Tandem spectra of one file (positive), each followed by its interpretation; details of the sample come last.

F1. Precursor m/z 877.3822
top [over 60%]: 671.1794 [C27H36NaO18+], 877.3815 [C42H62NaO18+ precursor]. high [25 to 60%]: 673.1961. mid [5 to 25%]: 493.1331, 509.1276, 511.1418 [C21H28NaO13+], 655.1826 [C27H36NaO17+], 715.3271. low [up to 5%]: 201.0368 [C6H10NaO6+], 263.1826, 799.7715.
Annotation: C42H62NaO18+; most likely C42H62O18 as [M+Na]+. No structure assigned. A better scan would help confirm this. Elutes at 347 s.

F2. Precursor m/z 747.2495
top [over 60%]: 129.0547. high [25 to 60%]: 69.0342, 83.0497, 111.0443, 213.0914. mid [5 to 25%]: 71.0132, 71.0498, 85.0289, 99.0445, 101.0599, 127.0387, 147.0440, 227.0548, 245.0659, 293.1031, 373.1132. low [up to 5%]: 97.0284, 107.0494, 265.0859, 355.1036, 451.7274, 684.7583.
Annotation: Formula candidates: C36H43O17+ (98% of fragment height). If right, neutral C36H42O17, [M+H]+. Under C36H43O17+: fragments: 373.1132 C16H21O10+, 355.1036 C16H19O9+, 293.1031 C15H17O6+, 265.0859 C17H13O3+, 245.0659 C10H13O7+, 227.0548 C10H11O6+, 213.0914 C14H13O2+, 147.0440 C9H7O2+, 129.0547 C6H9O3+, 127.0387 C6H7O3+, 111.0443 C6H7O2+, 107.0494 C7H7O+, 101.0599 C5H9O2+, 99.0445 C5H7O2+, 85.0289 C4H5O2+, 83.0497 C5H7O+, 71.0498 C4H7O+, 71.0132 C3H3O2+, 69.0342 C4H5O+. Elutes at 340 s.

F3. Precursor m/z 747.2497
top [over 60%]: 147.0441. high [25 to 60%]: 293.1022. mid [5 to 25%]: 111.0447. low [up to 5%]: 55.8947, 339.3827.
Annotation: Formula candidates: C36H43O17+ (82% of fragment height). If right, neutral C36H42O17, [M+H]+. Under C36H43O17+: fragments: 293.1022 C15H17O6+, 147.0441 C9H7O2+, 111.0447 C6H7O2+. Elutes at 354 s.

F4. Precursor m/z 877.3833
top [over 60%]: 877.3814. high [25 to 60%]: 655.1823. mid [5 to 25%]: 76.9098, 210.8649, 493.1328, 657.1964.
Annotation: The ion is C42H62NaO18+. Another ion of the same compound would help confirm this. Elutes at 349 s.

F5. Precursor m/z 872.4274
top [over 60%]: 147.0440 [C9H7O2+], 293.1017 [C15H17O6+]. high [25 to 60%]: 109.1014 [C8H13+], 165.0546 [C9H9O3+], 203.1795 [C15H23+]. mid [5 to 25%]: 81.0705 [C6H9+], 93.0703 [C7H9+], 95.0858 [C7H11+], 105.0705 [C8H9+], 107.0858 [C8H11+], 111.0448 [C6H7O2+], 119.0857 [C9H11+], 121.1015 [C9H13+], 133.1015 [C10H13+], 135.1168 [C10H15+], 147.1168 [C11H15+], 455.1543 [C21H27O11+]. low [up to 5%]: 67.0552 [C5H7+], 123.1175, 129.0548 [C6H9O3+], 161.1332 [C12H17+], 257.0820 [C15H13O4+].
Annotation: C42H66NO18+; most likely C42H62O18 as [M+NH4]+. No structure assigned. Elutes at 333 s.

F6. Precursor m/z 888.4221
top [over 60%]: 147.0440 [C9H7O2+], 293.1018 [C15H17O6+]. high [25 to 60%]: 165.0548 [C9H9O3+]. mid [5 to 25%]: 81.0707 [C6H9+], 93.0703 [C7H9+], 95.0861 [C7H11+], 105.0705 [C8H9+], 107.0859 [C8H11+], 109.1014 [C8H13+], 119.0862 [C9H11+], 121.1017 [C9H13+], 133.1017 [C10H13+], 135.1167 [C10H15+], 147.1169 [C11H15+], 161.1324 [C12H17+], 203.1795 [C15H23+], 293.1335 [C23H17+], 455.1534 [C31H21NO3+•]. low [up to 5%]: 83.0499 [C5H7O+], 111.0445 [C6H7O2+], 123.1174, 239.0701.
Annotation: C42H66NO19+; most likely C42H62O19 as [M+NH4]+. No structure assigned. Elutes at 344 s.

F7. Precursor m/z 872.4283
top [over 60%]: 147.0440 [C9H7O2+], 293.1019 [C15H17O6+]. high [25 to 60%]: 165.0547 [C9H9O3+]. mid [5 to 25%]: 81.0705 [C6H9+], 83.0497 [C5H7O+], 109.1015 [C8H13+], 121.1014 [C9H13+], 135.1171 [C10H15+], 148.0479, 166.0577, 201.1636 [C15H21+], 203.1790 [C15H23+], 294.1061, 295.1066, 455.1532 [C31H21NO3+•]. low [up to 5%]: 93.0704 [C7H9+], 95.0861 [C7H11+], 119.0860 [C9H11+], 123.1171 [C9H15+], 129.0547 [C6H9O3+], 145.1013 [C11H13+], 746.0543.
Annotation: C42H66NO18+; most likely C42H62O18 as [M+NH4]+. No structure assigned. Elutes at 350 s.

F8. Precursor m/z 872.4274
top [over 60%]: 147.0440 [C9H7O2+], 293.1018 [C15H17O6+]. high [25 to 60%]: 109.1015 [C8H13+], 165.0544 [C9H9O3+], 203.1790 [C15H23+]. mid [5 to 25%]: 81.0709 [C6H9+], 93.0706 [C7H9+], 95.0863 [C7H11+], 105.0705 [C8H9+], 107.0861 [C8H11+], 121.1021 [C9H13+], 129.0554 [C6H9O3+], 133.1018 [C10H13+], 135.1175 [C10H15+], 147.1171 [C11H15+], 161.1320 [C12H17+], 239.0679, 323.1974, 455.1574 [C21H27O11+], 570.0245. low [up to 5%]: 60.9653, 162.1761.
Annotation: C42H66NO18+; most likely C42H62O18 as [M+NH4]+. No structure assigned. Elutes at 334 s.

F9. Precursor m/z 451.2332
top [over 60%]: 451.2325 [C24H35O8+ precursor]. high [25 to 60%]: 85.0289 [C4H5O2+], 95.0860 [C7H11+], 109.1014 [C8H13+], 119.0857 [C9H11+], 133.1012 [C10H13+], 159.1168 [C12H15+], 187.1482 [C14H19+], 189.1637 [C14H21+], 201.1636 [C15H21+], 215.1794 [C16H23+], 311.1997 [C21H27O2+], 433.2218 [C24H33O7+ (H2O lost)]. mid [5 to 25%]: 69.0342 [C4H5O+], 121.1013 [C9H13+], 127.0391 [C6H7O3+], 145.1012 [C11H13+], 147.1169 [C11H15+], 171.1168 [C13H15+], 203.1795 [C15H23+], 213.1637 [C16H21+], 329.2106 [C21H29O3+].
Annotation: Tentative composition C24H35O8+. Elutes at 331 s.

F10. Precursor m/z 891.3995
top [over 60%]: 685.1953 [C28H38NaO18+], 891.3975 [C43H64NaO18+ precursor]. high [25 to 60%]: 523.1417 [C22H28NaO13+], 687.2096 [C28H40NaO18+]. mid [5 to 25%]: 507.1497, 525.1587 [C22H30NaO13+], 729.3439 [C37H54NaO13+]. low [up to 5%]: 241.1507, 269.8672, 364.9877, 551.5140, 640.5737, 726.2026, 747.2313.
Annotation: C43H64NaO18+; most likely C43H64O18 as [M+Na]+. No structure assigned. Elutes at 349 s.

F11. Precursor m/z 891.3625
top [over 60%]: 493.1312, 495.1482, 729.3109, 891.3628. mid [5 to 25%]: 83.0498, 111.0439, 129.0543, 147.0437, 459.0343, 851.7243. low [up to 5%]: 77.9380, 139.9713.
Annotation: Losses from the precursor: C6H10O5 to 729.3109. By mass alone: 83.0498 C5H7O+. Elutes at 340 s.

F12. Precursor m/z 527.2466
top [over 60%]: 527.2461 [C24H40NaO11+ precursor]. high [25 to 60%]: 483.2561 [C23H40NaO9+ (CO2 lost)], 509.2355 [C24H38NaO10+ (H2O lost)]. mid [5 to 25%]: 279.1930 [C15H28NaO3+], 441.2452 [C21H38NaO8+ (C3H2O3 lost)], 465.2461 [C23H38NaO8+ (CH2O3 lost)]. low [up to 5%]: 227.0527, 261.1823, 271.0415, 423.2349 [C21H36NaO7+].
Annotation: C24H40NaO11+; most likely C24H40O11 as [M+Na]+. No structure assigned. Elutes at 330 s.

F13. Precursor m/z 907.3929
top [over 60%]: 907.3924 [C43H64NaO19+ precursor]. high [25 to 60%]: 685.1941 [C28H38NaO18+], 687.2106 [C28H40NaO18+]. mid [5 to 25%]: 379.1000 [C16H20NaO9+], 523.1421 [C22H28NaO13+], 525.1588, 745.3423 [C37H54NaO14+]. low [up to 5%]: 345.0936, 507.1479 [C22H28NaO12+], 567.1645, 687.3256.
Annotation: C43H64NaO19+; most likely C43H64O19 as [M+Na]+. No structure assigned. Class: Prenol lipids. Elutes at 334 s.

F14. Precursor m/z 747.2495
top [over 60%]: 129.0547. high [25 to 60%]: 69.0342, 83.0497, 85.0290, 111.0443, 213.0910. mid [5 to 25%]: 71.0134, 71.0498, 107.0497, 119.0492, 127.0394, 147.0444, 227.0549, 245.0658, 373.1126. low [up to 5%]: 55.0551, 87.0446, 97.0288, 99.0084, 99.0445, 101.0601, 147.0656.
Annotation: Formula candidates: C36H43O17+ (100% of fragment height). If right, neutral C36H42O17, [M+H]+. Under C36H43O17+: fragments: 373.1126 C16H21O10+, 245.0658 C10H13O7+, 227.0549 C10H11O6+, 213.0910 C14H13O2+, 147.0656 C6H11O4+, 147.0444 C9H7O2+, 129.0547 C6H9O3+, 127.0394 C6H7O3+, 119.0492 C8H7O+, 111.0443 C6H7O2+, 107.0497 C7H7O+, 99.0445 C5H7O2+, 99.0084 C4H3O3+, 97.0288 C5H5O2+, 87.0446 C4H7O2+, 85.0290 C4H5O2+, 83.0497 C5H7O+, 71.0498 C4H7O+, 71.0134 C3H3O2+, 69.0342 C4H5O+, 55.0551 C4H7+. Elutes at 341 s.

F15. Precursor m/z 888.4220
top [over 60%]: 147.0440 [C9H7O2+], 293.1017 [C15H17O6+]. high [25 to 60%]: 165.0546 [C9H9O3+]. mid [5 to 25%]: 83.0497 [C5H7O+], 105.0702 [C8H9+], 111.0445 [C6H7O2+], 455.1545 [C21H27O11+]. low [up to 5%]: 81.0704, 93.0705, 95.0860, 107.0861, 109.1013, 119.0857, 127.0390, 129.0544, 161.1328, 215.0700, 239.0688, 257.0810.
Annotation: C42H66NO19+; most likely C42H62O19 as [M+NH4]+. No structure assigned. Elutes at 347 s.

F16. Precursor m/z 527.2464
top [over 60%]: 527.2460 [C24H40NaO11+ precursor]. high [25 to 60%]: 483.2561 [C23H40NaO9+ (CO2 lost)], 509.2347 [C24H38NaO10+ (H2O lost)]. mid [5 to 25%]: 279.1931 [C15H28NaO3+], 441.2420, 465.2452 [C23H38NaO8+ (CH2O3 lost)]. low [up to 5%]: 52.8960, 423.2325.
Annotation: C24H40NaO11+; most likely C24H40O11 as [M+Na]+. No structure assigned. Elutes at 333 s.

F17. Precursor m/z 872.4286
top [over 60%]: 147.0441 [C9H7O2+], 293.1017 [C15H17O6+]. high [25 to 60%]: 165.0547 [C9H9O3+]. mid [5 to 25%]: 81.0703 [C6H9+], 83.0500 [C5H7O+], 95.0860 [C7H11+], 109.1016 [C8H13+], 111.0444 [C6H7O2+], 119.0860 [C9H11+], 135.1166 [C10H15+], 147.1169 [C11H15+], 203.1796 [C15H23+], 455.1548 [C21H27O11+]. low [up to 5%]: 69.0705, 105.0700, 107.0859, 121.1011 [C9H13+], 123.1172 [C9H15+], 133.1014 [C10H13+], 257.0795, 437.1432, 563.5873.
Annotation: C42H66NO18+; most likely C42H62O18 as [M+NH4]+. No structure assigned. Elutes at 349 s.

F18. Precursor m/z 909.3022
top [over 60%]: 111.0443 [C6H7O2+], 129.0546 [C6H9O3+]. high [25 to 60%]: 69.0341 [C4H5O+], 83.0497 [C5H7O+], 85.0290 [C4H5O2+], 147.0438 [C9H7O2+], 213.0910 [C14H13O2+], 373.1136 [C16H21O10+]. mid [5 to 25%]: 71.0497 [C4H7O+], 101.0599 [C5H9O2+], 109.0287 [C6H5O2+], 127.0388 [C6H7O3+], 227.0559 [C10H11O6+], 245.0655 [C10H13O7+], 293.0999, 337.8817, 337.9186, 355.1024 [C16H19O9+], 452.9127, 608.1068, 710.1322, 881.8511.
Annotation: Tentative composition C42H53O22+. Elutes at 340 s.

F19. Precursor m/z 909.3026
top [over 60%]: 111.0444 [C6H7O2+], 129.0547 [C6H9O3+]. high [25 to 60%]: 69.0341 [C4H5O+], 83.0497 [C5H7O+], 85.0289 [C4H5O2+], 213.0910 [C14H13O2+], 373.1123 [C16H21O10+]. mid [5 to 25%]: 71.0136 [C3H3O2+], 71.0499 [C4H7O+], 97.0290 [C5H5O2+], 107.0494 [C7H7O+], 127.0391 [C6H7O3+], 147.0444 [C9H7O2+], 227.0558 [C10H11O6+], 245.0648 [C10H13O7+], 355.1017 [C16H19O9+]. low [up to 5%]: 87.0441, 99.0443, 117.0182, 145.0503 [C6H9O4+], 293.1026 [C15H17O6+], 727.2705 [C30H47O20+].
Annotation: Tentative composition C42H53O22+. Elutes at 341 s.

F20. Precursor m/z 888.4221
top [over 60%]: 147.0440 [C9H7O2+], 293.1017 [C15H17O6+]. high [25 to 60%]: 165.0546 [C9H9O3+]. mid [5 to 25%]: 105.0701 [C8H9+], 111.0443 [C6H7O2+], 455.1544 [C21H27O11+]. low [up to 5%]: 81.0705 [C6H9+], 83.0497 [C5H7O+], 93.0703, 95.0858, 107.0858, 119.0859, 129.0546, 161.1320, 215.0703, 257.0814.
Annotation: C42H66NO19+; most likely C42H62O19 as [M+NH4]+. No structure assigned. Elutes at 346 s.

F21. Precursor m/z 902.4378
top [over 60%]: 177.0545 [C10H9O3+], 323.1123 [C16H19O7+]. mid [5 to 25%]: 195.0652 [C10H11O4+], 203.1793 [C15H23+], 287.0917 [C16H15O5+]. low [up to 5%]: 81.0704, 83.0498, 95.0860, 107.0860, 109.1014, 111.0441, 129.0546, 145.0283, 147.1167 [C11H15+], 245.0804, 269.0807, 485.1643.
Annotation: C43H68NO19+; most likely C43H64O19 as [M+NH4]+. No structure assigned. Elutes at 334 s.

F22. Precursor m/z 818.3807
top [over 60%]: 177.0546 [C10H9O3+], 323.1122 [C16H19O7+]. mid [5 to 25%]: 81.0704 [C6H9+], 137.1325 [C10H17+], 195.0650 [C10H11O4+], 287.0912 [C16H15O5+]. low [up to 5%]: 83.0497, 111.0444, 245.0807, 269.0805, 485.1643.
Annotation: C38H60NO18+; most likely C38H56O18 as [M+NH4]+. No structure assigned. Another ion of the same compound would help confirm this. Elutes at 343 s.

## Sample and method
Sample origin: Rhaphiolepis umbellata
MS platform: Orbitrap Fusion
Study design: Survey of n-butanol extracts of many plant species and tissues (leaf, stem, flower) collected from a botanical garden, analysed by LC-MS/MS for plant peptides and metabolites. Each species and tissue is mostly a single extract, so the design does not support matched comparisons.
Setting: botanical garden, adult live plants
Material: leaf
Data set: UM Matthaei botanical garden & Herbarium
